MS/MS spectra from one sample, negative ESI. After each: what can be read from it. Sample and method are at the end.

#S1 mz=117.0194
73.0295 (1000) (C3H5O2-)
99.0088 (81) (C4H3O3-)
99.9258 (736)
100.9261 (48)
117.0193 (192) (precursor)
Annotation?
[M-H]- of C4H6O4, probably Succinic acid, O=C(O)CCC(=O)O. Estimated probability 0.75. Observed at 3.8 min. Collision energy 57.
Ranked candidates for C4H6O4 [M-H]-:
  Succinic acid, O=C(O)CCC(=O)O (0.75)
  something else (0.25)

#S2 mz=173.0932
99.9258 (156)
115.9207 (117)
116.9285 (91)
128.8780 (45)
130.0873 (1000) (C6H12NO2-)
131.0820 (64) (C5H11N2O2-)
Which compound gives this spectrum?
Tentative composition C7H13N2O3-. The call may need more than this one scan. Estimated probability 0.82. Observed at 3.8 min. Collision energy 57.
Ranked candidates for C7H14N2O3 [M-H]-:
  N-Alpha-Acetyl-Ornithine, CC(=O)NC(CCCN)C(=O)O (0.39)
  something else (0.61)

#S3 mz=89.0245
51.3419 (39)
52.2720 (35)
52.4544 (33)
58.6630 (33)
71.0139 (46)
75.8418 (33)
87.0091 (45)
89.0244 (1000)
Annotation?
The ion is C3H5O3-. This scan alone may not settle the call. Observed at 3.8 min. Collision energy 57.

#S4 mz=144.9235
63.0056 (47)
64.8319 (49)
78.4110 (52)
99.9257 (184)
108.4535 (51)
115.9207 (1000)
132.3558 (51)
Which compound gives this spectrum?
Likely inorganic or metal-containing ion. This scan alone may not settle the call. Estimated probability 0.78. Observed at 3.8 min. Collision energy 57.

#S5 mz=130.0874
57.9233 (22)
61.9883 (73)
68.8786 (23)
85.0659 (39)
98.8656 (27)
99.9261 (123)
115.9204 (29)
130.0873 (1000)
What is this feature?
The ion is C6H12NO2-. This scan alone may not settle the call. Observed at 3.8 min. Collision energy 57.

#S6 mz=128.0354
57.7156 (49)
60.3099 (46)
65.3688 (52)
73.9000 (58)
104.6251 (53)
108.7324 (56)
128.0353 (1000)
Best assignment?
Tentative composition C5H6NO3-. This scan alone may not settle the call. Observed at 3.8 min. Collision energy 57.

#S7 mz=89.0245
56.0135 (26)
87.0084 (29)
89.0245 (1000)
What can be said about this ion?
The ion is C3H5O3-. This scan alone may not settle the call. Observed at 3.9 min. Collision energy 57.

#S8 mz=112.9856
68.9958 (1000) (CF3-)
112.9856 (46) (precursor)
Identity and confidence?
Tentatively Trifluoroacetic acid, O=C(O)C(F)(F)F (C2HF3O2, [M-H]-). Likely class: Carboxylic acids and derivatives. This scan alone may not settle the call. Estimated probability 0.55. Observed at 3.9 min. Collision energy 57.
Ranked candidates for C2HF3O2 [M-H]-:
  Trifluoroacetic acid, O=C(O)C(F)(F)F (0.55)
  2,2-difluoro-2-hydroxyacetyl fluoride, O=C(F)C(O)(F)F (0.06)
  difluoromethyl carbonofluoridate, O=C(F)OC(F)F (0.03)
  something else (0.36)

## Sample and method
Source given for the study: Eggerthella lenta
MS platform: Thermo Q Exactive HF hybrid Orbitrap
This injection: chromatography: HILIC; ACQUITY UPLC BEH Amide (150 x 2.1mm,1.7um); material: Bacterial culture supernatant
Project: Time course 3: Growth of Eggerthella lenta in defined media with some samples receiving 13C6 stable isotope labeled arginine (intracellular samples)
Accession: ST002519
